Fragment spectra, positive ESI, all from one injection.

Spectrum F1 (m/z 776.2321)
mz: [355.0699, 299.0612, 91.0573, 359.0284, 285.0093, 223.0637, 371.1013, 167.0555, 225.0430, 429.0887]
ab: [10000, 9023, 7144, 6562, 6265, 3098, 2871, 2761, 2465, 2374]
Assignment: Likely siloxane background ion. Estimated probability 0.95. Observed at 758 s.

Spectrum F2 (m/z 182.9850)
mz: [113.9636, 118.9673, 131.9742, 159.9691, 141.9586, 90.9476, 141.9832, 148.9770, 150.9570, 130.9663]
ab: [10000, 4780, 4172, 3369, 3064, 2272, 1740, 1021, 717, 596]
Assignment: Probably not a sample metabolite as such: iron adduct ion, FeC5H7N2O2+. A better scan would help confirm this. Estimated probability 0.91. Observed at 758 s.

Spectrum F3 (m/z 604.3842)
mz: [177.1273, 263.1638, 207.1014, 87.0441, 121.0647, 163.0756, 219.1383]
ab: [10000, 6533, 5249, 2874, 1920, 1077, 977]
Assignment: Likely Cc1cc(CCC(=O)OCCOCCOCCOC(=O)CCc2cc(C)c(O)c(C(C)(C)C)c2)cc(C(C)(C)C)c1O (C34H50O8, [M+NH4]+). Estimated probability 0.85. Observed at 760 s.
Possible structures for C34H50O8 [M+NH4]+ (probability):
  Cc1cc(CCC(=O)OCCOCCOCCOC(=O)CCc2cc(C)c(O)c(C(C)(C)C)c2)cc(C(C)(C)C)c1O 85%
  other 15%

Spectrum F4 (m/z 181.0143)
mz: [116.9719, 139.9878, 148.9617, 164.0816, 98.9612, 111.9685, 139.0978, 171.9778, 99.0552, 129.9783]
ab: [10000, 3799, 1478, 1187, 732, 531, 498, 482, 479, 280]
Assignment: Probably not a sample metabolite as such: nickel adduct ion, NiC6H9N3+. Estimated probability 0.54. Observed at 765 s.

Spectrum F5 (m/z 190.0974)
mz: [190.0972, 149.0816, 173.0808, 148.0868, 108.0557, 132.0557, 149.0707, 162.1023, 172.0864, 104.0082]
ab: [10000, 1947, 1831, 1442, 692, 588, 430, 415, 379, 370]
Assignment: Losses from the precursor: H2O to 172.0864, CO to 162.1023, C2H2O to 148.0868. Fragments: 172.0864 C10H10N3+, 162.1023 C9H12N3+, 149.0707 C8H9N2O+, 148.0868 C8H10N3+, 132.0557 C7H6N3+, 108.0557 C5H6N3+. Likely formula C10H11N3O ([M+H]+, ion C10H12N3O+). Observed at 771 s.

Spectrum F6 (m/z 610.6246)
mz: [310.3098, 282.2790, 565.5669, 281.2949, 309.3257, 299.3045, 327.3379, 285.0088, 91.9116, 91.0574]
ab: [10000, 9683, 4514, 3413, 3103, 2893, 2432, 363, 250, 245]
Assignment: Losses from the precursor: C2H7N to 565.5669. Formula candidates: C38H80N3O2+, score 0.51. If right, neutral C38H79N3O2, [M+H]+. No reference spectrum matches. Observed at 772 s.

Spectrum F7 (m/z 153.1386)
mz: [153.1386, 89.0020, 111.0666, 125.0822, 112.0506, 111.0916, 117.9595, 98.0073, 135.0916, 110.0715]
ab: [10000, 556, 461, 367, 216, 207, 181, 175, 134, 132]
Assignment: Losses from the precursor: C3H6 to 111.0916. Ion formula probably C9H17N2+. This spectrum alone may not be enough to confirm it. Observed at 775 s.

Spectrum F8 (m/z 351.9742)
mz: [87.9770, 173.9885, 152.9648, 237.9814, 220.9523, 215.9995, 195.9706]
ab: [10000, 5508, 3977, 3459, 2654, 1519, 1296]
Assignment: Likely inorganic or metal-containing ion. Estimated probability 0.80. Observed at 782 s.

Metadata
Source given for the study: environmental samples
Instrument: Q Exactive
Study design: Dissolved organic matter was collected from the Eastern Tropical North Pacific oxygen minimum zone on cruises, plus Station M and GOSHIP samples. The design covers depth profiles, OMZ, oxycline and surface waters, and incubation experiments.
Extract: solid phase extraction (PPL), methanol
Method: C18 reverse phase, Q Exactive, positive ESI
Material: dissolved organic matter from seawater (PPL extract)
Dataset: Lab ETNP 2017 and 2018
Tags: DOM, marine metabolomes
